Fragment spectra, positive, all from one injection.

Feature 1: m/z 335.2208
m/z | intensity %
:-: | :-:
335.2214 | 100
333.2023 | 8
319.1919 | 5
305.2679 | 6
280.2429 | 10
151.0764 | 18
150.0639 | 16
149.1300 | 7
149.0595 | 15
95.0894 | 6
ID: Best ion formula, uncertain: C18H32NaO4+. RT 4.6 min.

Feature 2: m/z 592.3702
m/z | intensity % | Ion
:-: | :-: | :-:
557.3381 | 42 | 
415.2344 | 32 | C21H35O8+
388.2464 | 32 | 
387.2435 | 47 | 
369.2286 | 48 | C20H33O6+
245.1362 | 28 | 
227.1294 | 100 | C12H19O4+
125.0954 | 65 | 
107.0855 | 39 | C8H11+
97.0998 | 35 | 
ID: Best ion formula, uncertain: C29H54NO11+. RT 4.4 min.

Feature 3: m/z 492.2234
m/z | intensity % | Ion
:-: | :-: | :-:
489.2794 | 10 | 
341.1040 | 10 | 
193.0866 | 32 | C11H13O3+
165.0897 | 18 | 
163.0773 | 14 | 
150.0663 | 11 | 
149.0599 | 100 | C9H9O2+
117.0908 | 27 | C6H13O2+
105.0338 | 49 | C7H5O+
95.0868 | 10 | 
ID: Likely formula C25H30O9 ([M+NH4]+, ion C25H34NO9+). This scan alone may not settle the call. Confidence 0.88. RT 4.4 min.

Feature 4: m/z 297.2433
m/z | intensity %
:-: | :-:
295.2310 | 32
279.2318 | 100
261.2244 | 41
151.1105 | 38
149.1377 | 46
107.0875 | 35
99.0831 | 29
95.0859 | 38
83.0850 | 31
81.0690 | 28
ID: Ion formula C18H33O3+; adduct and structure open. RT 4.5 min.

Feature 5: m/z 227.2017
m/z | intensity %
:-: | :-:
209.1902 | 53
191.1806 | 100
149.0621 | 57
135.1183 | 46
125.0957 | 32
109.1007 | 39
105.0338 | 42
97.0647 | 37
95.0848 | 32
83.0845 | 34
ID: Ion formula C14H27O2+; adduct and structure open. This scan alone may not settle the call. RT 4.6 min.

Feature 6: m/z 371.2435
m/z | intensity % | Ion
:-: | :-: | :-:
371.2458 | 100 | precursor
227.1302 | 19 | 
189.1124 | 61 | C9H17O4+
171.1050 | 23 | 
149.0611 | 27 | C9H9O2+
127.1126 | 47 | C8H15O+
125.0955 | 65 | C8H13O+
105.0344 | 10 | C7H5O+
97.1011 | 25 | C7H13+
83.0846 | 10 | 
ID: Best ion formula, uncertain: C20H35O6+. This scan alone may not settle the call. Confidence 0.78. RT 4.8 min.

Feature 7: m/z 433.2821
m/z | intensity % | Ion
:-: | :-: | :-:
433.2811 | 35 | precursor
431.2542 | 6 | 
415.2775 | 9 | 
399.3272 | 7 | 
180.1079 | 6 | 
165.0894 | 8 | 
141.1295 | 7 | 
138.0496 | 12 | 
137.0459 | 100 | C5H5N4O+
81.0699 | 7 | C6H9+
ID: Best ion formula, uncertain: C23H37N4O4+. Confidence 0.55. RT 4.3 min.

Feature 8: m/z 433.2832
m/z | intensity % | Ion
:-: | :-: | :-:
433.2825 | 64 | precursor
415.2692 | 19 | 
279.2344 | 3 | 
141.1285 | 7 | C9H17O+
138.0493 | 5 | 
137.0466 | 100 | C5H5N4O+
119.0322 | 4 | 
105.0696 | 5 | C8H9+
85.0661 | 4 | 
81.0694 | 9 | C6H9+
ID: Best ion formula, uncertain: C23H37N4O4+. Confidence 0.66. RT 4.3 min.

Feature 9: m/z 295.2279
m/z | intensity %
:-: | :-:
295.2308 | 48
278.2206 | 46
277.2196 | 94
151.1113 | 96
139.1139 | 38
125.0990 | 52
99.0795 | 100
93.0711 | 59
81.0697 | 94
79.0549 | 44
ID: Ion formula C18H31O3+; adduct and structure open. This scan alone may not settle the call. RT 4.6 min.

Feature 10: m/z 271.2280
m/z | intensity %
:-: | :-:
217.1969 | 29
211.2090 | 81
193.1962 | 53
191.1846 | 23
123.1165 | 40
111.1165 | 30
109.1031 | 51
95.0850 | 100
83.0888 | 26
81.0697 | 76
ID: Ion formula C16H31O3+; adduct and structure open. Much of the strong signal is not assigned to this ion. RT 4.4 min.

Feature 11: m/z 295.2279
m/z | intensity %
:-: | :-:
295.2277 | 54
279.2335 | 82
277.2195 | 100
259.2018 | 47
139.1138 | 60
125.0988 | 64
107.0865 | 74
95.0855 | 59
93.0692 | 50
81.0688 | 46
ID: Ion formula C18H31O3+; adduct and structure open. RT 4.5 min.

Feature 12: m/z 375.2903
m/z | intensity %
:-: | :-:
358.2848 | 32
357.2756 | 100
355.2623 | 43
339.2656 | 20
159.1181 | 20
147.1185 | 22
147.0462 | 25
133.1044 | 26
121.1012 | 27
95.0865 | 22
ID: Ion formula C24H39O3+; adduct and structure open. RT 4.3 min.

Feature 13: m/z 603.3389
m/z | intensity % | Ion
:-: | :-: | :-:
585.3284 | 38 | C30H49O11+
567.3210 | 31 | 
549.3073 | 20 | C30H45O9+
416.2384 | 29 | 
415.2338 | 94 | C21H35O8+
397.2236 | 79 | C21H33O7+
227.1292 | 100 | C12H19O4+
171.1035 | 17 | 
125.0961 | 39 | C8H13O+
97.1011 | 24 | C7H13+
ID: Best ion formula, uncertain: C30H51O12+. RT 4.5 min.

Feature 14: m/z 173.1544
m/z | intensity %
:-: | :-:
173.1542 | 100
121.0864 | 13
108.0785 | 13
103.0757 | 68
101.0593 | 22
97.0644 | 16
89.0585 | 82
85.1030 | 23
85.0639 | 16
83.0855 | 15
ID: Ion formula C10H21O2+; adduct and structure open. This scan alone may not settle the call. RT 4.8 min.

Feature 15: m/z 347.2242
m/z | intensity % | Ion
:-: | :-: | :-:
329.2110 | 44 | C21H29O3+
311.1996 | 15 | 
205.1224 | 23 | C13H17O2+
204.1136 | 14 | 
203.1088 | 58 | 
175.1127 | 24 | C12H15O+
165.0918 | 100 | C10H13O2+
149.0945 | 24 | 
141.0687 | 19 | 
109.1014 | 16 | C8H13+
ID: Best ion formula, uncertain: C21H31O4+. Confidence 0.72. RT 4.4 min.
Structure candidates for C21H30O4 [M+H]+, most likely first: 0.14 CCOC(=O)C(C)=CCCC1(C)CCc2c(C)c(O)c(C)c(C)c2O1 | 0.11 7'-carboxy-alpha-tocotrienol, CC(=CCCC1(C)CCc2c(C)c(O)c(C)c(C)c2O1)CCC(=O)O | 0.75 none of these

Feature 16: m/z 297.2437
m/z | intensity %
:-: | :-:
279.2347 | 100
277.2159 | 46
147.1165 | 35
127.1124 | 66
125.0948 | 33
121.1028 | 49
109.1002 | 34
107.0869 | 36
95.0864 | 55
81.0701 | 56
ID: Ion formula C18H33O3+; adduct and structure open. RT 4.5 min.

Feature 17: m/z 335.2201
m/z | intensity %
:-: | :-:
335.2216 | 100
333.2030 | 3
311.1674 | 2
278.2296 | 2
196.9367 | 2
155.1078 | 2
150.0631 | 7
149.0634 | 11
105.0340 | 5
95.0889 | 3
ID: Best ion formula, uncertain: C18H32NaO4+. This scan alone may not settle the call. RT 4.6 min.

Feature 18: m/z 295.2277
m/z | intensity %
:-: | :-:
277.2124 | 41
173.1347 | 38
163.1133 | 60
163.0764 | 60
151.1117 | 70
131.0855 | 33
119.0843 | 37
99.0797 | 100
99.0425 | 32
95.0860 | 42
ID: Ion formula C18H31O3+; adduct and structure open. Much of the strong signal is not assigned to this ion. RT 4.3 min.

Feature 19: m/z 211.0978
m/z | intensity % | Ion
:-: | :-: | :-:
186.9887 | 8 | 
175.1165 | 12 | 
165.0922 | 13 | C10H13O2+
150.0636 | 20 | 
149.0606 | 94 | C9H9O2+
138.0437 | 9 | 
124.1106 | 8 | 
108.0888 | 7 | 
106.0370 | 8 | 
105.0338 | 100 | C7H5O+
ID: [M+H]+ of C11H14O4; best candidate, uncertain: 2-(2-Hydroxyethoxy)ethyl benzoate, O=C(OCCOCCO)c1ccccc1. Class: Benzene and substituted derivatives. This scan alone may not settle the call. Confidence 0.69. RT 4.5 min.
Structure candidates for C11H14O4 [M+H]+, most likely first: 0.69 2-(2-Hydroxyethoxy)ethyl benzoate, O=C(OCCOCCO)c1ccccc1 | 0.31 none of these

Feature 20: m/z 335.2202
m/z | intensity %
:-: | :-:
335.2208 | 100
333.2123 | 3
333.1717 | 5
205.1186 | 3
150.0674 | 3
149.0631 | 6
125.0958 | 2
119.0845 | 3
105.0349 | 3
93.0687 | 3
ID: Best ion formula, uncertain: C18H32NaO4+. This scan alone may not settle the call. RT 4.6 min.

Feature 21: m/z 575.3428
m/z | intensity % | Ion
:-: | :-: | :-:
557.3348 | 59 | C29H49O10+
539.3225 | 47 | C29H47O9+
415.2341 | 53 | C21H35O8+
387.2390 | 100 | C20H35O7+
369.2274 | 65 | C20H33O6+
245.1419 | 26 | 
227.1289 | 82 | C12H19O4+
189.1119 | 47 | C9H17O4+
125.0971 | 37 | C8H13O+
97.1013 | 22 | C7H13+
ID: Best ion formula, uncertain: C29H51O11+. RT 4.4 min.

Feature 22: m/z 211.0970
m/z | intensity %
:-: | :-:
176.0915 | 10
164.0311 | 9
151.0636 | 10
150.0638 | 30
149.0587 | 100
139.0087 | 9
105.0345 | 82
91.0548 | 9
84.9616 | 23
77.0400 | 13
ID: Ion formula C11H15O4+; adduct and structure open. This scan alone may not settle the call. RT 4.5 min.

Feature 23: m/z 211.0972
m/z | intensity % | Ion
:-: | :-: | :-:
193.1596 | 5 | 
175.0815 | 5 | 
151.0628 | 5 | 
150.0669 | 8 | 
149.0604 | 100 | C9H9O2+
141.0866 | 5 | 
128.9851 | 6 | 
105.0723 | 6 | 
105.0334 | 61 | C7H5O+
93.0697 | 15 | C7H9+
ID: Likely formula C11H14O4 ([M+H]+, ion C11H15O4+). This scan alone may not settle the call. Confidence 0.88. RT 4.5 min.
Structure candidates for C11H14O4 [M+H]+, most likely first: 0.35 2-(2-Hydroxyethoxy)ethyl benzoate, O=C(OCCOCCO)c1ccccc1 | 0.25 2-(methoxymethoxy)ethyl benzoate, COCOCCOC(=O)c1ccccc1 | 0.40 none of these

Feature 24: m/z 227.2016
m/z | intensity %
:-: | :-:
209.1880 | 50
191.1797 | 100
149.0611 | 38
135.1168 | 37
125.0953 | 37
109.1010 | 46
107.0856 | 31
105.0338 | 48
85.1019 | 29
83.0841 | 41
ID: Ion formula C14H27O2+; adduct and structure open. RT 4.6 min.

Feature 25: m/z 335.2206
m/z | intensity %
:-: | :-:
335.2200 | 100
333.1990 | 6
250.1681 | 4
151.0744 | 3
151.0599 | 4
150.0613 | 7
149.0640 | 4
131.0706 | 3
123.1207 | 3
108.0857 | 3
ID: Best ion formula, uncertain: C18H32NaO4+. This scan alone may not settle the call. RT 4.5 min.

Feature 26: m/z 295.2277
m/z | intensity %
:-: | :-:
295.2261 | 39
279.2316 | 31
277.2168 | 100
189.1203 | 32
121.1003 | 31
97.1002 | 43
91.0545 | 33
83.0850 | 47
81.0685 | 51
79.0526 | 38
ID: Ion formula C18H31O3+; adduct and structure open. RT 4.6 min.

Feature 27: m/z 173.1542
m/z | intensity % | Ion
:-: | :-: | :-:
173.1547 | 100 | precursor
131.9288 | 8 | 
117.0927 | 9 | 
107.0673 | 6 | 
103.0760 | 56 | C5H11O2+
95.0862 | 15 | C7H11+
89.0598 | 66 | 
85.1015 | 10 | C6H13+
83.0842 | 9 | 
81.0707 | 6 | C6H9+
ID: Likely formula C10H20O2 ([M+H]+, ion C10H21O2+). This scan alone may not settle the call. Confidence 0.90. RT 4.8 min.
Structure candidates for C10H20O2 [M+H]+, most likely first: 0.23 Methyl nonanoate, CCCCCCCCC(=O)OC | 0.20 Capric acid, CCCCCCCCCC(=O)O | 0.04 3-Methylbutyl 2-methylbutanoate, CCC(C)C(=O)OCCC(C)C | 0.53 none of these

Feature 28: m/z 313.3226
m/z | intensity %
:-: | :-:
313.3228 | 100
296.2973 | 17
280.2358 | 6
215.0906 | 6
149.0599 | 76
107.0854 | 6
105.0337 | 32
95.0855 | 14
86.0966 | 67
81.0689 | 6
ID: Best ion formula, uncertain: C19H41N2O+. RT 4.4 min.

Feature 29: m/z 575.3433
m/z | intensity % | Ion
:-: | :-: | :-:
557.3364 | 60 | 
539.3282 | 39 | 
415.2348 | 56 | C21H35O8+
387.2379 | 87 | C20H35O7+
369.2275 | 48 | C20H33O6+
227.1280 | 100 | C12H19O4+
189.1130 | 38 | C9H17O4+
171.1014 | 32 | C9H15O3+
125.0966 | 70 | C8H13O+
97.1012 | 30 | C7H13+
ID: Best ion formula, uncertain: C29H51O11+. RT 4.4 min.

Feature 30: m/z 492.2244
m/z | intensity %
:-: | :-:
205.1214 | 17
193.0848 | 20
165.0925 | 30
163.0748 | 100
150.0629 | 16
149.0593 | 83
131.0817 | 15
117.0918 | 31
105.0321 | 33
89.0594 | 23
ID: Ion formula C25H34NO9+; adduct and structure open. This scan alone may not settle the call. RT 4.4 min.

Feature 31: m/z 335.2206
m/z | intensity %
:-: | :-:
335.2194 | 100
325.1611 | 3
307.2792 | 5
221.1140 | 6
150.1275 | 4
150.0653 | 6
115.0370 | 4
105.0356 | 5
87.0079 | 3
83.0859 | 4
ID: Best ion formula, uncertain: C18H32NaO4+. This scan alone may not settle the call. RT 4.6 min.

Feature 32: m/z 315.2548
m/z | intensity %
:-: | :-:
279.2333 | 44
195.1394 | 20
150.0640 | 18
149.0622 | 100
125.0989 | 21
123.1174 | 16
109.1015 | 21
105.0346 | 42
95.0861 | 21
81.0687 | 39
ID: Ion formula C18H35O4+; adduct and structure open. This scan alone may not settle the call. RT 4.5 min.

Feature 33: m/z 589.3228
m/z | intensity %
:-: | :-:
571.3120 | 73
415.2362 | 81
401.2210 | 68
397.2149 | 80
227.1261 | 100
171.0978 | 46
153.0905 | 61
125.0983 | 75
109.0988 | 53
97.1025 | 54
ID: Ion formula C29H49O12+; adduct and structure open. This scan alone may not settle the call. RT 4.3 min.

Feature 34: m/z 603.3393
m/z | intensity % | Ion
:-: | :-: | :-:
585.3236 | 24 | 
567.3188 | 31 | C30H47O10+
416.2346 | 20 | 
415.2319 | 100 | 
397.2220 | 39 | C21H33O7+
228.1333 | 16 | 
227.1286 | 78 | C12H19O4+
189.1107 | 18 | 
125.0956 | 49 | C8H13O+
97.1015 | 20 | C7H13+
ID: Ion formula C30H51O12+; adduct and structure open. Confidence 0.99. RT 4.5 min.

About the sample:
Organism: Homo sapiens
Instrument: maXis
Preparation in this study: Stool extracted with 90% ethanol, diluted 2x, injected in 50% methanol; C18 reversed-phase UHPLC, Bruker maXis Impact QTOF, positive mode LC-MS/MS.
Cesarean delivery: No
Treatment: antibiotic use: Never
Material: stool
Clinical group: rotavirus vaccine responder
Extract: 90% ethanol
Study: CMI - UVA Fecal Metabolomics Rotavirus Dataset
